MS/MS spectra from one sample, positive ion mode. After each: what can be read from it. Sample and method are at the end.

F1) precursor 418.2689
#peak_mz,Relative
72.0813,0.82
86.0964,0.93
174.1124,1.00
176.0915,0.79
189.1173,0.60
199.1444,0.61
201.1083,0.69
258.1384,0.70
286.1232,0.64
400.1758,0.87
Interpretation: Small ions: 86.0964 C5H12N+, 72.0813 C4H10N+. Commonly read as 86.0964 (leucine or isoleucine immonium), though other structures fit. No confident formula. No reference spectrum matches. RT 2.8 min.

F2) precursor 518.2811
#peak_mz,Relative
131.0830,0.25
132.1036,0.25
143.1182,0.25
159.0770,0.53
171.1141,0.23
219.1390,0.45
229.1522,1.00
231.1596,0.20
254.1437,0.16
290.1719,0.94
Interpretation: No confident formula. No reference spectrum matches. RT 2.8 min.

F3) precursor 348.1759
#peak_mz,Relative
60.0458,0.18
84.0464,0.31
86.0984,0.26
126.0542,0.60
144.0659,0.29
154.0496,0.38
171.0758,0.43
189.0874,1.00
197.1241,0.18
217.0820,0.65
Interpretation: Tentatively Ser-Glu-Ile, CCC(C)C(NC(=O)C(CCC(=O)O)NC(=O)C(N)CO)C(=O)O or a related isomer (C14H25N3O7, [M+H]+). RT 2.8 min.
Peaks: 126.0542 C6H8NO2+; 144.0659 C6H10NO3+; 154.0496 C7H8NO3+; 171.0758 C7H11N2O3+; 189.0874 C7H13N2O4+; 217.0820 C8H13N2O5+
Possible structures for C14H25N3O7 [M+H]+ (probability): 0.24 Ser-Glu-Leu, CC(C)CC(NC(=O)C(CCC(=O)O)NC(=O)C(N)CO)C(=O)O; 0.07 Ser-Glu-Ile, CCC(C)C(NC(=O)C(CCC(=O)O)NC(=O)C(N)CO)C(=O)O; 0.69 something else

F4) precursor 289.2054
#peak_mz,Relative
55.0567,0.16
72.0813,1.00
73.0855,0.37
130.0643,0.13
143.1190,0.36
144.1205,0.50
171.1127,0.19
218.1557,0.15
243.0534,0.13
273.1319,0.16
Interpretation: Small ions: 143.1190 C7H15N2O+, 72.0813 C4H10N+. No confident formula. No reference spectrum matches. RT 2.8 min.

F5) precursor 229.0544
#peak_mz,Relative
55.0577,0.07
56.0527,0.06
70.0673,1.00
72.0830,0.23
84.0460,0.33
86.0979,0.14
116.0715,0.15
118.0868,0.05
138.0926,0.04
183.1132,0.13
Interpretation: No confident formula. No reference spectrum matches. RT 2.8 min.

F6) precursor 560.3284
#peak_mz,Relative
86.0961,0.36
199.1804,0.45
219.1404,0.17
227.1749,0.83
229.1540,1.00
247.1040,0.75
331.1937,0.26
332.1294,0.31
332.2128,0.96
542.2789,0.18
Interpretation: Small ions: 86.0961 C5H12N+. Commonly read as 86.0961 (leucine or isoleucine immonium), though other structures fit. No confident formula. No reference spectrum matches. RT 2.8 min.

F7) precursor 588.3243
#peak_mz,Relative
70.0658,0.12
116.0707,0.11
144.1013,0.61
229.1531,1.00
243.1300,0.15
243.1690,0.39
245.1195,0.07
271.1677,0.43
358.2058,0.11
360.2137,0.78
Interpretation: Small ions: 116.0707 C5H10NO2+, 70.0658 C4H8N+. No confident formula. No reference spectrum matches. RT 2.8 min.

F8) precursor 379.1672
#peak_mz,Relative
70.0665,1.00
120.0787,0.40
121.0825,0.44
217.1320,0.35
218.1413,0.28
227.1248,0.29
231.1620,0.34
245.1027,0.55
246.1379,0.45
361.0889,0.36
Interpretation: No confident formula. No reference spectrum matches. RT 2.8 min.

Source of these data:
Source given for the study: vinegar
Mass spectrometer: Agilent 5977B,  TripleTOF5600
This injection: material: commercial vinegar
Study: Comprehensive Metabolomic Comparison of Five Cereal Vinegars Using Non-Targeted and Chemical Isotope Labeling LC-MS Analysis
